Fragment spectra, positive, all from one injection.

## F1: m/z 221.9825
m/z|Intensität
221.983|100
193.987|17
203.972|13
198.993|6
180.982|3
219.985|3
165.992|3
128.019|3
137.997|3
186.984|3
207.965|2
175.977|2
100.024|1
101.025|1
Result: Neutral losses: H2O to 203.972, CO to 193.987, CH2O2 to 175.977. Observed at 34 s.

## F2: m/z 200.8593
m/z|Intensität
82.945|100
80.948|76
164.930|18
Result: Likely inorganic or metal-containing ion. Observed at 41 s.

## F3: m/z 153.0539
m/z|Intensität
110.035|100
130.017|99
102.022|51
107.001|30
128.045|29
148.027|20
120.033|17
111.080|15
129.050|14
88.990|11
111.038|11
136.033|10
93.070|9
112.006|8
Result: Low-mass fragments fit 110.035 C4H4N3O+, 93.070 C7H9+. Observed at 54 s.

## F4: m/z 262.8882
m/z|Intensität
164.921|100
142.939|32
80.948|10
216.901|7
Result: Likely inorganic or metal-containing ion. Observed at 62 s.

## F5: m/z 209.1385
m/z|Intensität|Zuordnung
103.075|100|C5H11O2+ from *CCOCCOC
89.060|64|C4H9O2+
133.086|20|C6H13O3+
84.960|16|
147.102|6|C7H15O3+ from *CCOCCOCCOC
143.997|4|
150.064|4|
Result: Likely COCCOCCOCCOCCO (C9H20O5, [M+H]+). Class: Organooxygen compounds. Observed at 169 s.
Possible structures for C9H20O5 [M+H]+ (probability): COCCOCCOCCOCCO: 81%; not listed: 19%

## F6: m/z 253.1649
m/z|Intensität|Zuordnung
103.076|100|C5H11O2+ from *CCOCCOC
89.060|80|C4H9O2+
133.086|35|C6H13O3+
147.102|13|C7H15O3+ from *CCOCCOCCOC
195.099|11|
179.067|8|
253.163|7|C11H25O6+ (precursor)
235.097|5|
Result: Likely 2,5,8,11,14-Pentaoxahexadecan-16-ol, COCCOCCOCCOCCOCCO (C11H24O6, [M+H]+). Class: Organooxygen compounds. Observed at 197 s.
Possible structures for C11H24O6 [M+H]+ (probability): 2,5,8,11,14-Pentaoxahexadecan-16-ol, COCCOCCOCCOCCOCCO: 83%; not listed: 17%

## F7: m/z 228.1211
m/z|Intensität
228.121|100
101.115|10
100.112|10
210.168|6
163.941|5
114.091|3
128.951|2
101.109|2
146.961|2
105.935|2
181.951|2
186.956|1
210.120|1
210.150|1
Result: Low-mass fragments fit 114.091 C6H12NO+, 100.112 C6H14N+. Observed at 281 s.

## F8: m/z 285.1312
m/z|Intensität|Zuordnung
285.132|100|C12H22NaO6+ (precursor)
123.042|12|
181.084|11|C8H14NaO3+
80.948|9|
197.078|8|C8H14NaO4+
137.058|8|C6H10NaO2+
211.095|4|C9H16NaO4+
97.065|4|C6H9O+
123.080|4|
90.977|4|
99.081|4|C6H11O+
225.113|3|C12H17O4+
119.893|3|
Result: Ion formula probably C12H22NaO6+. Observed at 303 s.

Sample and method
Species named by the depositors: Coral
Mass spectrometer: Q Exactive
Title: Coral Organelles
Keywords: Coral, non-targted metabolomics
MassIVE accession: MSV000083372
